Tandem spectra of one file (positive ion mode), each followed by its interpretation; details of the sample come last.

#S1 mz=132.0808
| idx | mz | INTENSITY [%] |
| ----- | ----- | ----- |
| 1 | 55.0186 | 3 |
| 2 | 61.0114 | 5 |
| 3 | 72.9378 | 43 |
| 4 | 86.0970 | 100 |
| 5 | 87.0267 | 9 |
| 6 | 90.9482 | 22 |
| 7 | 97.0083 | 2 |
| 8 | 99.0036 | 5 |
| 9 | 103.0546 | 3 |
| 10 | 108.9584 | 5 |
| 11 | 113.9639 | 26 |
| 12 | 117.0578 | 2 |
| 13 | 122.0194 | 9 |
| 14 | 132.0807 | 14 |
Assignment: Tentative composition C9H10N+. Much of the strong signal is not assigned to this ion. RT = 39 s

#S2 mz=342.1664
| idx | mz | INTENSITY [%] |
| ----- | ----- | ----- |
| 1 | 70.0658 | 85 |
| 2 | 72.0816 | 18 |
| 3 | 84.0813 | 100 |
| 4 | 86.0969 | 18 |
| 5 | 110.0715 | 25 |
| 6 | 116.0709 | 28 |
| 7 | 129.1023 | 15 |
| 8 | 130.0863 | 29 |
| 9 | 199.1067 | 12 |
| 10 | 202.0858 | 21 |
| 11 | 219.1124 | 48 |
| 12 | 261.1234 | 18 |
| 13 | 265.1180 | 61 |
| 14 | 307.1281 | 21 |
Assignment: Likely metal adduct ion. (p = 0.58). RT = 24 s

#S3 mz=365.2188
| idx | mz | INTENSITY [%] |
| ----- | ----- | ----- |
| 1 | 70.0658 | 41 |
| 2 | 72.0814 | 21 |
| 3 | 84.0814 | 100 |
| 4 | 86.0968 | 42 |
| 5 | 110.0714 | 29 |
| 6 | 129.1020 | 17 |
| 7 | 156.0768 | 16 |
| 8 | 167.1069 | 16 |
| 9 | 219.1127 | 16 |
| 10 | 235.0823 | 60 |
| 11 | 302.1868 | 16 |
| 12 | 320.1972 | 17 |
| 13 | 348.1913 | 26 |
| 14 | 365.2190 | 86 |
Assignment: Tentative composition C18H29N4O4+. This scan alone may not settle the call. (p = 0.51). RT = 40 s

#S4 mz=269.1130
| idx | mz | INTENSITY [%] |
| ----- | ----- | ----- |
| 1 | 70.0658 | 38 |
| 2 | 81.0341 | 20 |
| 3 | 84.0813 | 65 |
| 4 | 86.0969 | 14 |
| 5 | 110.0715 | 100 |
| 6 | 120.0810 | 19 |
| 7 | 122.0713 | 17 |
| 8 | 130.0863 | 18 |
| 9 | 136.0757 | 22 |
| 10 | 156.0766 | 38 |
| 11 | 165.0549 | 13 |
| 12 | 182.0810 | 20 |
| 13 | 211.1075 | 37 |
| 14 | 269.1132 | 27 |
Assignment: Tentative composition C12H17N2O5+. (p = 0.89). RT = 27 s

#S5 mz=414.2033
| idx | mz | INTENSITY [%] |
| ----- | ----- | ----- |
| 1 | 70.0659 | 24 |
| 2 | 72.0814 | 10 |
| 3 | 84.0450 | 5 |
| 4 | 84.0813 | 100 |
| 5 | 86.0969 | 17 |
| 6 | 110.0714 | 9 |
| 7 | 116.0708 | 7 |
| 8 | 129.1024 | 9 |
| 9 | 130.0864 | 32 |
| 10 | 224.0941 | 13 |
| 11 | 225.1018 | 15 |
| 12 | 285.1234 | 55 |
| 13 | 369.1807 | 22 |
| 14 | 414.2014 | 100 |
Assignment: Fragments with one fitting formula: 130.0864 C6H12NO2+, 86.0969 C5H12N+, 84.0813 C5H10N+, 72.0814 C4H10N+, 70.0659 C4H8N+. Possible markers: 86.0969 (leucine or isoleucine immonium), 84.0813 (lysine or pipecolate immonium), 70.0659 (proline immonium). No confident formula. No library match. RT = 27 s

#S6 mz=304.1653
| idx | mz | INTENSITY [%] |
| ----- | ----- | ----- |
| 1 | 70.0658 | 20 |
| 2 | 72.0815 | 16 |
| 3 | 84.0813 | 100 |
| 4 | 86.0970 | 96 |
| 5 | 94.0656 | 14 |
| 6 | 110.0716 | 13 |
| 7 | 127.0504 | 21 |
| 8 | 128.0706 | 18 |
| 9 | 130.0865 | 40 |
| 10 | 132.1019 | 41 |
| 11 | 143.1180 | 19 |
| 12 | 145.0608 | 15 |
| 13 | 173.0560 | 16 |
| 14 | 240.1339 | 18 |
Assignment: Tentative composition C16H22N3O3+. (p = 0.52). RT = 40 s

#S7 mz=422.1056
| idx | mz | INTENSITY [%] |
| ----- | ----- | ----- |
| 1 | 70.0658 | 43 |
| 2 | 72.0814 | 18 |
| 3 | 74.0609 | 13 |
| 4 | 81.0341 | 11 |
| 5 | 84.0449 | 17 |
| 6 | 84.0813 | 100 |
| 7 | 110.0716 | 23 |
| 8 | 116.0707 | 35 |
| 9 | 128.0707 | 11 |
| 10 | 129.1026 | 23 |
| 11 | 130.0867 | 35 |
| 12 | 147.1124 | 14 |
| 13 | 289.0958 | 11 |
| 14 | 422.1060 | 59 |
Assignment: Fragments with one fitting formula: 130.0867 C6H12NO2+, 116.0707 C5H10NO2+, 110.0716 C5H8N3+, 84.0813 C5H10N+, 70.0658 C4H8N+. Possible markers: 110.0716 (histidine immonium), 84.0813 (lysine or pipecolate immonium), 70.0658 (proline immonium). No confident formula. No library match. RT = 20 s

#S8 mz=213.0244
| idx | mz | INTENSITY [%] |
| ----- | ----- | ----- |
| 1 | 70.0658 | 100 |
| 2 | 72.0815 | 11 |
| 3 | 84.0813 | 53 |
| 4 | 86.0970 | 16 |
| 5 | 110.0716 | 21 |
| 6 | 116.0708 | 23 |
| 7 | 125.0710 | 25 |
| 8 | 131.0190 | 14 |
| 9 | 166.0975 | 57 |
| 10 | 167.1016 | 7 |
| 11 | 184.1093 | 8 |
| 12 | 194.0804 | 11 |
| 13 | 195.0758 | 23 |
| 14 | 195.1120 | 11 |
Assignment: No confident formula. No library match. RT = 24 s

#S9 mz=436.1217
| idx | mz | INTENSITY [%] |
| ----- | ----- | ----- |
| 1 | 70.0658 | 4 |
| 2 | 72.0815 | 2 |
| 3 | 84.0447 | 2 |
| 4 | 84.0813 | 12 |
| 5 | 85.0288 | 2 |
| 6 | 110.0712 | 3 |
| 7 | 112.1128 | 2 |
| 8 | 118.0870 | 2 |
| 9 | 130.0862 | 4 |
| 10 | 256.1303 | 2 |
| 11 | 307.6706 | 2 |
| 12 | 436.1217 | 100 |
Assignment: Fragments with one fitting formula: 130.0862 C6H12NO2+, 110.0712 C5H8N3+, 84.0813 C5H10N+, 84.0447 C4H6NO+, 70.0658 C4H8N+. Possible markers: 110.0712 (histidine immonium), 84.0813 (lysine or pipecolate immonium), 84.0447 (glutamate or glutamine fragment). Candidate ion formulas, none certain: C14H23N5O9P+ (93% of fragment height). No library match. RT = 18 s

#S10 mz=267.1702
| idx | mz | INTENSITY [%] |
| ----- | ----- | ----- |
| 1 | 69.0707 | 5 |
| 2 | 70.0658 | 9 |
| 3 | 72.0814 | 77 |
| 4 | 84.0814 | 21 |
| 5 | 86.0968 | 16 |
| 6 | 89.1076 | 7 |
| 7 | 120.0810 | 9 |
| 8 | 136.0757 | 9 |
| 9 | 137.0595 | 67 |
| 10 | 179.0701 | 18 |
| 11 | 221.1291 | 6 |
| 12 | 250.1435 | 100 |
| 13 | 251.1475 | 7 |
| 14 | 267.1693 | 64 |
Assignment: Losses from the precursor: NH3 to 250.1435. [M+H]+ of C14H22N2O3, probably COc1cc(CCC(=O)NCCCCN)ccc1O. Class: Phenols. (p = 0.75). RT = 45 s.
Structure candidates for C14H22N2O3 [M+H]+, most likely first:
COc1cc(CCC(=O)NCCCCN)ccc1O: 0.75
not listed: 0.25

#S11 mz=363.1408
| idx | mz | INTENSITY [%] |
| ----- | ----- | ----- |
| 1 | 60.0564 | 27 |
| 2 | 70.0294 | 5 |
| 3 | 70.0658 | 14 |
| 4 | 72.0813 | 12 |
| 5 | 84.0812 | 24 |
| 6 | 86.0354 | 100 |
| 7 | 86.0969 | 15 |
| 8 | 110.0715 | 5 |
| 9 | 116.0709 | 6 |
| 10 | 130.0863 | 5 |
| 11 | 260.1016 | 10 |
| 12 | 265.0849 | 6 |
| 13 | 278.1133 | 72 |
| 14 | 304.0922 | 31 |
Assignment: Fragments with one fitting formula: 116.0709 C5H10NO2+, 86.0969 C5H12N+, 84.0812 C5H10N+, 72.0813 C4H10N+, 70.0658 C4H8N+. Possible markers: 84.0812 (lysine or pipecolate immonium). No confident formula. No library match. RT = 36 s

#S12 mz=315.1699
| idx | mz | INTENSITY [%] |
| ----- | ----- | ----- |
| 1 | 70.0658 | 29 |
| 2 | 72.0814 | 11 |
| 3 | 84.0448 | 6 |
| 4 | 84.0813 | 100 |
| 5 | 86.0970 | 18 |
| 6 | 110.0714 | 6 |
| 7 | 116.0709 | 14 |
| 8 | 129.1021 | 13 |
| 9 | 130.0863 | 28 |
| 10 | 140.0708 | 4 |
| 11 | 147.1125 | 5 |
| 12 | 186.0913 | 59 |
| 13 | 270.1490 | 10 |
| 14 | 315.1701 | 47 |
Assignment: Tentative composition C18H23N2O3+. The call may need more than this one scan. (p = 0.68). RT = 29 s

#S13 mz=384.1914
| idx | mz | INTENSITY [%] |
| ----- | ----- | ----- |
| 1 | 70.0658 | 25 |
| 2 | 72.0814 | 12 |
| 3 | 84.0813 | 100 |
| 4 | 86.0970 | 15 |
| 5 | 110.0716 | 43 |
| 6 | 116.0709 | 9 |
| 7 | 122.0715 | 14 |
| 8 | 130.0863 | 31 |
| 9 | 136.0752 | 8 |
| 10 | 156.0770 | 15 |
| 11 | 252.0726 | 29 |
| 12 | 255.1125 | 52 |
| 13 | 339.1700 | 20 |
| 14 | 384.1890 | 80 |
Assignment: Fragments with one fitting formula: 130.0863 C6H12NO2+, 110.0716 C5H8N3+, 86.0970 C5H12N+, 84.0813 C5H10N+, 70.0658 C4H8N+. Possible markers: 110.0716 (histidine immonium), 86.0970 (leucine or isoleucine immonium), 84.0813 (lysine or pipecolate immonium). Candidate ion formulas, none certain: C21H26N3O4+ (81% of fragment height). The first would be C21H25N3O4 as [M+H]+. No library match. RT = 31 s

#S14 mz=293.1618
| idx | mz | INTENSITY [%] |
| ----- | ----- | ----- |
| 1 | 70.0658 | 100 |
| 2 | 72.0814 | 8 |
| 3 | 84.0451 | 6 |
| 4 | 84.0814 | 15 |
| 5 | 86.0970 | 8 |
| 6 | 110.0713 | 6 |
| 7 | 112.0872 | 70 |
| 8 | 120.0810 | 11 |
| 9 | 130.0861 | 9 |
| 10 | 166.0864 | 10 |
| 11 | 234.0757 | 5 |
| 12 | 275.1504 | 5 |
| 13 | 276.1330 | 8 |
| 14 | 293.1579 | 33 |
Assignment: Tentative composition C14H21N4O3+. (p = 0.58). RT = 47 s

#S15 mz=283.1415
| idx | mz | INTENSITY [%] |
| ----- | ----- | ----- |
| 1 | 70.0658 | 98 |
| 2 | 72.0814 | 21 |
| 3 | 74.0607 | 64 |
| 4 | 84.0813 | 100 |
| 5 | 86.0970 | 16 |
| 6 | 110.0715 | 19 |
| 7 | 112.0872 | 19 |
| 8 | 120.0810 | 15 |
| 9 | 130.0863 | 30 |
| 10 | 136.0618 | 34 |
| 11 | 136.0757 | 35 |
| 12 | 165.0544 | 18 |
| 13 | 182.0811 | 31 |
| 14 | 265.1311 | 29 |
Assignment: Losses from the precursor: H2O to 265.1311. Fragments with one fitting formula: 136.0757 C8H10NO+, 136.0618 C5H6N5+, 84.0813 C5H10N+, 74.0607 C3H8NO+, 70.0658 C4H8N+. Possible markers: 136.0757 (tyrosine immonium), 136.0618 (protonated adenine), 84.0813 (lysine or pipecolate immonium). No confident formula. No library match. RT = 27 s

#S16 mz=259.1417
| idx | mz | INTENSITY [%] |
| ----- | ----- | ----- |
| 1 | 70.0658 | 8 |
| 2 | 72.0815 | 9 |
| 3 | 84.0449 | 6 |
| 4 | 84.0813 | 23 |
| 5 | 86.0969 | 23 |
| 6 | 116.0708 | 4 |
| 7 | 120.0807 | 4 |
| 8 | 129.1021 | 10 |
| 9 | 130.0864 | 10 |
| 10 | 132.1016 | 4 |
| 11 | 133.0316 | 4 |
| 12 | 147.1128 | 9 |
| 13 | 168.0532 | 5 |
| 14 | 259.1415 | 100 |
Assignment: C13H20N2NaO2+; most likely C13H20N2O2 as [M+Na]+. No structure assigned. Another ion of the same compound would help confirm this. (p = 0.80). RT = 44 s

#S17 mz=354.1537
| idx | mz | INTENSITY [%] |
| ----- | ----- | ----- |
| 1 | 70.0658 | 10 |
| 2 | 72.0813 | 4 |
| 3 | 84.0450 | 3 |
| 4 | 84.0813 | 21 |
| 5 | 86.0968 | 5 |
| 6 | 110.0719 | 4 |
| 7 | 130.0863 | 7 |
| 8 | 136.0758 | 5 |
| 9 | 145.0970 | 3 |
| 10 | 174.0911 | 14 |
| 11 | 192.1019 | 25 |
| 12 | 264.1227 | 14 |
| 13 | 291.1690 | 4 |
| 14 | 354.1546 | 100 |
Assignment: Losses from the precursor: C6H10O5 to 192.1019, C6H12O6 to 174.0911. Fragments with one fitting formula: 136.0758 C8H10NO+, 130.0863 C6H12NO2+, 86.0968 C5H12N+, 84.0813 C5H10N+, 70.0658 C4H8N+. Possible markers: 136.0758 (tyrosine immonium), 86.0968 (leucine or isoleucine immonium), 84.0813 (lysine or pipecolate immonium). No confident formula. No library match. RT = 32 s

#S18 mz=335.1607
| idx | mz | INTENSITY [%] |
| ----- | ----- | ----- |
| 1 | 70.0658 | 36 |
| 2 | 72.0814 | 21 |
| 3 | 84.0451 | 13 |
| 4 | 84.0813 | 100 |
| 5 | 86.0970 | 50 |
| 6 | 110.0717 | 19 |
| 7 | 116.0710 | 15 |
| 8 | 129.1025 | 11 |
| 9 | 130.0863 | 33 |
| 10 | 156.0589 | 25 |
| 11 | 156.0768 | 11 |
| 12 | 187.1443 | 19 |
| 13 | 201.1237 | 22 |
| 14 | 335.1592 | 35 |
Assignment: Fragments with one fitting formula: 130.0863 C6H12NO2+, 86.0970 C5H12N+, 84.0813 C5H10N+, 72.0814 C4H10N+, 70.0658 C4H8N+. Possible markers: 86.0970 (leucine or isoleucine immonium), 84.0813 (lysine or pipecolate immonium), 70.0658 (proline immonium). Candidate ion formulas, none certain: C17H23N2O5+ (76% of fragment height). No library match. RT = 30 s

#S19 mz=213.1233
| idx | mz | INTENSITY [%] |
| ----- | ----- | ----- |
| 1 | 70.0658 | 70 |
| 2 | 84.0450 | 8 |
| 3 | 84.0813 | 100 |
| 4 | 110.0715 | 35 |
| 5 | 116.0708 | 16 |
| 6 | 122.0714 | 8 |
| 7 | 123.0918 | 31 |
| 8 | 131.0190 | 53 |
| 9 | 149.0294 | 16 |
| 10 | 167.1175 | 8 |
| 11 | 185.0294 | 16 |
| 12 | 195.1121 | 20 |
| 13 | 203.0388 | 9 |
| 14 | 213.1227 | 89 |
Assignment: Losses from the precursor: C5H7NO3 to 84.0813. [M+H]+ of C10H16N2O3; a weak lead is Pro-Pro, O=C(O)C1CCCN1C(=O)C1CCCN1 or something close to it. (p = 0.56). RT = 20 s.
Structure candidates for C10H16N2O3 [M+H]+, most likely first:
Pro-Pro, O=C(O)C1CCCN1C(=O)C1CCCN1: 0.56
not listed: 0.44

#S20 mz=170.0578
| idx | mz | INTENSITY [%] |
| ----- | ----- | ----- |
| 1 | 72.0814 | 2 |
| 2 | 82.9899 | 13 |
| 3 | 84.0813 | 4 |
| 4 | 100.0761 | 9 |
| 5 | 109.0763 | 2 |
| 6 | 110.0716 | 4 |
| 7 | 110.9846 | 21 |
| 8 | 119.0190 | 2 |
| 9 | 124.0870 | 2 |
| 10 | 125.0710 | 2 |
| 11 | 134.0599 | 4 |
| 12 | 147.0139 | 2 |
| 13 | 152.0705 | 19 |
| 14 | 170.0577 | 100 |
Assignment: Losses from the precursor: C3H9N to 110.9846. Tentative composition C6H13KNO2+. Another ion of the same compound would help confirm this. (p = 0.54). RT = 17 s

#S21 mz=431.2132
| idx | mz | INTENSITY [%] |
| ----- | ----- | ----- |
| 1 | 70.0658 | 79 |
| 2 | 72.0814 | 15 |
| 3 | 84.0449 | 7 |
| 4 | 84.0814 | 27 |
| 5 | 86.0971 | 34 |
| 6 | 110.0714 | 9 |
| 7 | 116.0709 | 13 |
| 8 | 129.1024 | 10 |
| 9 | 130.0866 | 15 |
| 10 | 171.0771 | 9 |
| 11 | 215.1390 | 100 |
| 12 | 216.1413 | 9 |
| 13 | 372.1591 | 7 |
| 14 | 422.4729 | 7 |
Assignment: Fragments with one fitting formula: 130.0866 C6H12NO2+, 86.0971 C5H12N+, 84.0814 C5H10N+, 72.0814 C4H10N+, 70.0658 C4H8N+. Possible markers: 86.0971 (leucine or isoleucine immonium), 84.0814 (lysine or pipecolate immonium), 70.0658 (proline immonium). Candidate ion formulas, none certain: C18H31N4O8+ (79% of fragment height). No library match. RT = 42 s

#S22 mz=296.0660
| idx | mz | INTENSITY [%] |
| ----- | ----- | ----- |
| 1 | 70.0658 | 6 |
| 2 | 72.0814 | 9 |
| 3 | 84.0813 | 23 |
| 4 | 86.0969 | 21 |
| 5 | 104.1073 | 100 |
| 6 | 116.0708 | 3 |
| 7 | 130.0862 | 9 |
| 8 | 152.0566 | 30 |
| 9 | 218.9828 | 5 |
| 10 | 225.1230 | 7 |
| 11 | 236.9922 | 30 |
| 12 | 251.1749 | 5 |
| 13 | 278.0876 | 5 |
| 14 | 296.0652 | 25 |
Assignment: [M+K]+ of C8H20NO6P, probably Glycero-3-phosphocholine, C[N+](C)(C)CCOP(=O)([O-])OCC(O)CO. (p = 0.89). RT = 17 s.
Structure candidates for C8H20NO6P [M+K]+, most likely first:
Glycero-3-phosphocholine, C[N+](C)(C)CCOP(=O)([O-])OCC(O)CO: 0.89
not listed: 0.11

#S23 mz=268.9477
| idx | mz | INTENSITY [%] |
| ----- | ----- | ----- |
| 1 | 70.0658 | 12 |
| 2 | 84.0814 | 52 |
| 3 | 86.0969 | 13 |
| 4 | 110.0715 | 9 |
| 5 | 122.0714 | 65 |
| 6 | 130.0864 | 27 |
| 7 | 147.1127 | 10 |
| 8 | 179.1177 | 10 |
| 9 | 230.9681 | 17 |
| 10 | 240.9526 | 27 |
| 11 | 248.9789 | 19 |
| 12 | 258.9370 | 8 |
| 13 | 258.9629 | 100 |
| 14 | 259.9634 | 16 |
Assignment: Losses from the precursor: CO to 240.9526. No confident formula. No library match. RT = 15 s

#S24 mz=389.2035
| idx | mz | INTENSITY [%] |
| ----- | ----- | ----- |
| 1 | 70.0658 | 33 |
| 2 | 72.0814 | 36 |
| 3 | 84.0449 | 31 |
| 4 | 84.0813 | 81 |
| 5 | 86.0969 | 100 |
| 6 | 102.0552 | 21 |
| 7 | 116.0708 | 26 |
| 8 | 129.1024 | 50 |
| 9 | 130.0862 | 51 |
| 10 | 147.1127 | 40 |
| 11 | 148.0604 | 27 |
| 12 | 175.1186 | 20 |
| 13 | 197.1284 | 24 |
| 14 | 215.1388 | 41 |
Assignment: [M+H]+ of C16H28N4O7; a weak lead is Gln-Leu-Glu, CC(C)CC(NC(=O)C(N)CCC(N)=O)C(=O)NC(CCC(=O)O)C(=O)O or something close to it. (p = 0.52). RT = 30 s

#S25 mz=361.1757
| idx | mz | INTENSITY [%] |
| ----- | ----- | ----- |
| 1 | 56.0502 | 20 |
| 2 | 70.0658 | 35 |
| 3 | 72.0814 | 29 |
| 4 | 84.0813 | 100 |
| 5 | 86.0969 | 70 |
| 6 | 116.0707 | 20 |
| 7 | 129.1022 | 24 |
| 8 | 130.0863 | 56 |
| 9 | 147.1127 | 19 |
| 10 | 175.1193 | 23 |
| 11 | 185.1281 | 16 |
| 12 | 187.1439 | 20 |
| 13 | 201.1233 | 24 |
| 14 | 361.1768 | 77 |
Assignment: Fragments with one fitting formula: 130.0863 C6H12NO2+, 86.0969 C5H12N+, 84.0813 C5H10N+, 72.0814 C4H10N+, 70.0658 C4H8N+. Possible markers: 86.0969 (leucine or isoleucine immonium), 84.0813 (lysine or pipecolate immonium), 70.0658 (proline immonium). Candidate ion formulas, none certain: C19H25N2O5+ (87% of fragment height). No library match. RT = 29 s

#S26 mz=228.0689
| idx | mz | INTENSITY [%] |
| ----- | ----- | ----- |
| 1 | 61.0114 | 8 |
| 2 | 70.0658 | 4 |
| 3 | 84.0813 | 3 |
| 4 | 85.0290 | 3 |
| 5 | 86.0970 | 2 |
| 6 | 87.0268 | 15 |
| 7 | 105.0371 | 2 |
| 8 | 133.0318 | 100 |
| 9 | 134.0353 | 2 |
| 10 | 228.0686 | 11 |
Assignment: Tentative composition C10H14NO3S+. (p = 0.70). RT = 35 s.
Structure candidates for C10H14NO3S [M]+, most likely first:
CSCCC(C(=O)O)[n+]1cccc(O)c1 (in silico): 0.17
not listed: 0.83

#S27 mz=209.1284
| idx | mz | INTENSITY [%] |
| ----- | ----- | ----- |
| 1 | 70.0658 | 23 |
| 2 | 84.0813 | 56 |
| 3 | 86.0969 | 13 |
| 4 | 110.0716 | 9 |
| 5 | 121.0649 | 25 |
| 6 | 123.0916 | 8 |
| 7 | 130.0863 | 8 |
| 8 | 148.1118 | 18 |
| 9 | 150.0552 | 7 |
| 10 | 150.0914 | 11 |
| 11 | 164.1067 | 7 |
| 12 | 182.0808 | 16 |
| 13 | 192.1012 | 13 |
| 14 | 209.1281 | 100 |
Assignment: Losses from the precursor: CH3NO to 164.1067, C3H9N to 150.0552. The ion is C11H17N2O2+. This scan alone may not settle the call. (p = 0.96). RT = 25 s

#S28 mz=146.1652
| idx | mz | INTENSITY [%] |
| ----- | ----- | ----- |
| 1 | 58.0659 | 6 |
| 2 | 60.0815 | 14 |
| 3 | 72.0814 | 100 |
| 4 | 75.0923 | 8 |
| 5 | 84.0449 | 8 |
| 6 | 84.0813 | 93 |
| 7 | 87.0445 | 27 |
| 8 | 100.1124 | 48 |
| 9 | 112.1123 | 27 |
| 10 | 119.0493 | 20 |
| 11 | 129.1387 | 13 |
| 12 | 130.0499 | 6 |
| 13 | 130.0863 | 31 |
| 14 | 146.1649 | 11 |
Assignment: Losses from the precursor: NH3 to 129.1387. [M+H]+ of C7H19N3, probably spermidine, NCCCCNCCCN. RT = 26 s

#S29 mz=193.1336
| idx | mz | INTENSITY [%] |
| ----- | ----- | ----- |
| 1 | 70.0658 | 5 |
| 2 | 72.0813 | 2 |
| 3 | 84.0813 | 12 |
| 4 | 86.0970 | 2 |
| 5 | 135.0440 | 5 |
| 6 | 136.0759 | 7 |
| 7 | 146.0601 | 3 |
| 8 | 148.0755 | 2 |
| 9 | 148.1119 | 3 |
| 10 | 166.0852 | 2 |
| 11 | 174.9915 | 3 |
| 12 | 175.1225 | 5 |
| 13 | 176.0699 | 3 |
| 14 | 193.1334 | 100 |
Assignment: Losses from the precursor: H2O to 175.1225, CH3NO to 148.1119, C2H7N to 148.0755. Fragments with one fitting formula: 148.1119 C10H14N+, 136.0759 C8H10NO+, 86.0970 C5H12N+, 84.0813 C5H10N+, 70.0658 C4H8N+. Possible markers: 136.0759 (tyrosine immonium), 86.0970 (leucine or isoleucine immonium), 84.0813 (lysine or pipecolate immonium). No confident formula. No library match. RT = 25 s

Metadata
Source: Rattus norvegicus
Instrument: Q Exactive
Preparation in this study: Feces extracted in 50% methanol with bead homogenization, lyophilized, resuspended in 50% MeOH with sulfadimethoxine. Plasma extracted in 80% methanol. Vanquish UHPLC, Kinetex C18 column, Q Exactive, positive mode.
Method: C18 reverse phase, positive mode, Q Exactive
Material: feces
Strain: Sprague Dawley
Treatment: prebiotic diet (GOS and polydextrose)
Latitude and longitude as deposited: 42.06 N, 87.67 W
Extract: methanol-water methanol-water (1:1)
Time: time point 1
Study: ONR Primary - Stool and Plasma
